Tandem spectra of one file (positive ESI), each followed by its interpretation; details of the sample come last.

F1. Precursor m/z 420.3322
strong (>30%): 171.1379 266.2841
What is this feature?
Best ion formula, uncertain: C22H46NO6+. Eluted at 21.3 min.
Fragment ions: m/z 171.1379 C10H19O2+; m/z 266.2841 C18H36N+ (C4H10O6 lost)

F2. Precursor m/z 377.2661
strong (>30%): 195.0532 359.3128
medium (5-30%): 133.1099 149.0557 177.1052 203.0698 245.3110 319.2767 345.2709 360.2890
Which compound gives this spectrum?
Best ion formula, uncertain: C21H38NaO4+. A better scan would help confirm this. Some main peaks are unassigned, so the spectrum may be mixed. Eluted at 21.5 min.

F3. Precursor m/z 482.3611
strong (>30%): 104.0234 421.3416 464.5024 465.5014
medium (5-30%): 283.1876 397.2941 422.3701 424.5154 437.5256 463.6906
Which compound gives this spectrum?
Ion formula C24H53NO6P+; adduct and structure open. A better scan would help confirm this. Some main peaks are unassigned, so the spectrum may be mixed. Eluted at 21.6 min.

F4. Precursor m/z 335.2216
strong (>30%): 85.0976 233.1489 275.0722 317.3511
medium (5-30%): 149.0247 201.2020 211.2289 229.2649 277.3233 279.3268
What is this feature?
Best ion formula, uncertain: C20H31O4+. Some main peaks are unassigned, so the spectrum may be mixed. Eluted at 21.6 min.

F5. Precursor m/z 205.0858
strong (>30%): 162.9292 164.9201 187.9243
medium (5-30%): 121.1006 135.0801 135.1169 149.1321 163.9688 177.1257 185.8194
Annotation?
Likely inorganic or metal-containing ion. A better scan would help confirm this. Eluted at 21.8 min.

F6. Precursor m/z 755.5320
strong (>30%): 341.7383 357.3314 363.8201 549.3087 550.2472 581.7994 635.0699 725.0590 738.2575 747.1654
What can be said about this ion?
Best ion formula, uncertain: C41H76N2O8P+. A better scan would help confirm this. Some main peaks are unassigned, so the spectrum may be mixed. Eluted at 21.9 min.

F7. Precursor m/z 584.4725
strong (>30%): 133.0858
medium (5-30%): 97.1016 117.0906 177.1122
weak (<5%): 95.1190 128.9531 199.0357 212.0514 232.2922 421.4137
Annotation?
[M+NH4]+ of C30H62O9; a weak lead is CCCCCCCCCCCCCCOCCOCCOCCOCCOCCOCCOCCOCCO or something close to it. Eluted at 21.9 min.
Chance of each structure for C30H62O9 [M+NH4]+: CCCCCCCCCCCCCCOCCOCCOCCOCCOCCOCCOCCOCCO 60%; CCCCCCCCOCCOCCOCCOCCOCCOCCOCCOCCOCCCCCC 7%; CCCCCCCOCCOCCOCCOCCOCCOCCOCCOCCOCCCCCCC 5%; CCCCCCCCOCCOCCOCCOCCOCCOCCOCCOOCCCCCCCC 4%; CCCCCCCCCCOCCOCCOCCOCCOCCOCCOCCOCCOCCCC 4%; none of these 20%
Fragment ions: m/z 97.1016 C7H13+; m/z 117.0906 C6H13O2+; m/z 133.0858 C6H13O3+; m/z 177.1122 C8H17O4+

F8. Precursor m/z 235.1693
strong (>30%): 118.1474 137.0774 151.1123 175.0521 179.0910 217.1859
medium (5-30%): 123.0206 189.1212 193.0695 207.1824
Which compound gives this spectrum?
Best ion formula, uncertain: C15H23O2+. A better scan would help confirm this. Some main peaks are unassigned, so the spectrum may be mixed. Eluted at 22.1 min.

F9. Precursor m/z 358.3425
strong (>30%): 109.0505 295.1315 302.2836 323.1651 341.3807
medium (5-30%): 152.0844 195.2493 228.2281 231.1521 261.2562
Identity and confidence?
Fragments with one fitting formula: 109.0505 C4H5N4+. Eluted at 22.2 min.

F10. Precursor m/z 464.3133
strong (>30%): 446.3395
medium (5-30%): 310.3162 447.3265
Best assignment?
Ion formula C23H47NO6P+; adduct and structure open. A better scan would help confirm this. Some main peaks are unassigned, so the spectrum may be mixed. Eluted at 22.3 min.

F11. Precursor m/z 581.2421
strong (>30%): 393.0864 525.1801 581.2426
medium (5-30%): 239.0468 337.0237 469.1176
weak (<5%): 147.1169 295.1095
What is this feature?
Precursor loses C4H8 to 525.1801. Tentative formulas, best first: C29H43O8P2+ (score 0.24, explains 100%). Eluted at 22.5 min.

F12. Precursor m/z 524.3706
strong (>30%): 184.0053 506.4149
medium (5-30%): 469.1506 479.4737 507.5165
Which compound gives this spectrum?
Ion formula C26H55NO7P+; adduct and structure open. A better scan would help confirm this. Some main peaks are unassigned, so the spectrum may be mixed. Eluted at 22.9 min.

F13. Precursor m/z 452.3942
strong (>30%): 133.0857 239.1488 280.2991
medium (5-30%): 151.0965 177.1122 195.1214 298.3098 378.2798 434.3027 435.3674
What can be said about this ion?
Likely CCCCCCCCCCCCCCOCCOCCOCCOCCOCCO or a close isomer (C24H50O6, [M+NH4]+). Eluted at 23.0 min.
Chance of each structure for C24H50O6 [M+NH4]+: CCCCCCCCCCCCCCOCCOCCOCCOCCOCCO 71%; none of these 29%
Fragment ions: m/z 151.0965 C6H15O4+; m/z 239.1488 C10H23O6+; m/z 435.3674 C24H51O6+ (NH3 lost)

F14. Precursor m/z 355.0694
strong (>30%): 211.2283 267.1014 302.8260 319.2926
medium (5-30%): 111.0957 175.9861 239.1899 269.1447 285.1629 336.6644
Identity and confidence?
Likely siloxane background ion. A better scan would help confirm this. Eluted at 23.2 min.

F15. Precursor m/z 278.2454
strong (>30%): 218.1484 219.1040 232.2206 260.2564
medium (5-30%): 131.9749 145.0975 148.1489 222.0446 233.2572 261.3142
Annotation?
Best ion formula, uncertain: C16H33NNaO+. This ion alone may not settle the call. Some main peaks are unassigned, so the spectrum may be mixed. Eluted at 23.2 min.

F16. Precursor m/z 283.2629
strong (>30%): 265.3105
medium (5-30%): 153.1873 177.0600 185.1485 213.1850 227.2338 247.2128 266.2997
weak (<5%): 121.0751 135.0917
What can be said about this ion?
Ion formula C18H35O2+; adduct and structure open. A better scan would help confirm this. Some main peaks are unassigned, so the spectrum may be mixed. Eluted at 23.3 min.

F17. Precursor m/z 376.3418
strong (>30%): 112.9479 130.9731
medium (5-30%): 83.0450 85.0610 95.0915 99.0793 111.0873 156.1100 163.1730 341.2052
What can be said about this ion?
Best ion formula, uncertain: C21H46NO4+. A better scan would help confirm this. Some main peaks are unassigned, so the spectrum may be mixed. Eluted at 23.4 min.

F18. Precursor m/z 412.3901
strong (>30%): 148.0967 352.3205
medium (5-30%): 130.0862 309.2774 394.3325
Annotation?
Fragments with one fitting formula: 148.0967 C6H14NO3+, 130.0862 C6H12NO2+. Eluted at 23.5 min.

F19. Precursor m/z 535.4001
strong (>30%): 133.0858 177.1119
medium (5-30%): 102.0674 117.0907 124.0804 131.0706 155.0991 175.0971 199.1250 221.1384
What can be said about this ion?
Fragments with one fitting formula: 133.0858 C6H13O3+, 131.0706 C6H11O3+, 117.0907 C6H13O2+. Commonly read as 133.0858 (polyethylene glycol unit), though other structures fit. Tentative formulas, best first: C32H55O6+ (score 0.18, explains 62%). Eluted at 23.5 min.

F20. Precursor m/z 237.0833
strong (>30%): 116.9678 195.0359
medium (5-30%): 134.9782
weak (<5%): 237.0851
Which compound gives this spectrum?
Reads as calcium adduct ion (CaC8H21O3S+). Eluted at 23.6 min.

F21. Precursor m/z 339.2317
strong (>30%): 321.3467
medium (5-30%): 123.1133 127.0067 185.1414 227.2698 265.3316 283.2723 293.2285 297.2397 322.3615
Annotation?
Ion formula C23H31O2+; adduct and structure open. A better scan would help confirm this. Some main peaks are unassigned, so the spectrum may be mixed. Eluted at 23.6 min.

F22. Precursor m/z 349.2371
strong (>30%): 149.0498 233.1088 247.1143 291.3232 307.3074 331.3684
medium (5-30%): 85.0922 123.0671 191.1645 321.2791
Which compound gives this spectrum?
Best ion formula, uncertain: C21H33O4+. Some main peaks are unassigned, so the spectrum may be mixed. Eluted at 23.7 min.

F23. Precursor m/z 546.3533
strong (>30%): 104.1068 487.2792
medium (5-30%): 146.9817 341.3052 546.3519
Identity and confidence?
Likely the lipid LPC 18:0 (C26H54NO7P, [M+Na]+). Eluted at 23.7 min.
Fragment ions: m/z 104.1068 C5H14NO+; m/z 146.9817 C2H5NaO4P+; m/z 341.3052 C21H41O3+; m/z 487.2792 C23H45NaO7P+ (C3H9N lost); m/z 546.3519 C26H54NNaO7P+ (precursor)

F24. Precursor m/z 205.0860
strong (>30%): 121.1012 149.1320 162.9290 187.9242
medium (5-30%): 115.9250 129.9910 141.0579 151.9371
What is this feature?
Not annotated. Eluted at 23.8 min.

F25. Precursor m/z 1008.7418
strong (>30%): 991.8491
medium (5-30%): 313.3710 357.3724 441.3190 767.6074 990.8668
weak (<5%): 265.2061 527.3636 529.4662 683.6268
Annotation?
Best ion formula, uncertain: C50H106NO18+. A better scan would help confirm this. Some main peaks are unassigned, so the spectrum may be mixed. Eluted at 23.9 min.

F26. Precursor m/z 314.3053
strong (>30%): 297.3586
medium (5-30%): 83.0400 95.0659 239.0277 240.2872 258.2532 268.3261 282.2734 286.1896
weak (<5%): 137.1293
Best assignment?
Best ion formula, uncertain: C19H40NO2+. Some main peaks are unassigned, so the spectrum may be mixed. Eluted at 24.1 min.

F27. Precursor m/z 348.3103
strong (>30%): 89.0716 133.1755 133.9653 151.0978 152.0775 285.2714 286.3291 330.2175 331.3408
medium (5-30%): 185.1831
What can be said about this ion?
Best ion formula, uncertain: C19H42NO4+. A better scan would help confirm this. Some main peaks are unassigned, so the spectrum may be mixed. Eluted at 24.3 min.

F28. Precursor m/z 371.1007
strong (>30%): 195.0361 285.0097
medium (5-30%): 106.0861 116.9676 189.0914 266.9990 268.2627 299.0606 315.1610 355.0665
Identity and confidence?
Likely siloxane background ion. A better scan would help confirm this. Eluted at 24.5 min.

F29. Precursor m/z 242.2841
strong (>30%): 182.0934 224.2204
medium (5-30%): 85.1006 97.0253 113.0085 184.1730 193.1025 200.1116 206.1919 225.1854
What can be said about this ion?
Ion formula C16H36N+; adduct and structure open. Some main peaks are unassigned, so the spectrum may be mixed. Eluted at 24.6 min.

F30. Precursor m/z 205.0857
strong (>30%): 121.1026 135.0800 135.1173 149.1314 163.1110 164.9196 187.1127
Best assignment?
Best ion formula, uncertain: C12H13O3+. The call may need more than this one scan. Eluted at 24.8 min.

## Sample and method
Organism: Homo sapiens
Acquired on: LTQ Orbitrap Velos
Preparation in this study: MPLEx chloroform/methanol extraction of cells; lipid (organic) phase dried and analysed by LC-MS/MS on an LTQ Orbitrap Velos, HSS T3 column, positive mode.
Material: primary lung fibroblasts
Time: 12 h
Treatment: mock infection (no virus)
Method: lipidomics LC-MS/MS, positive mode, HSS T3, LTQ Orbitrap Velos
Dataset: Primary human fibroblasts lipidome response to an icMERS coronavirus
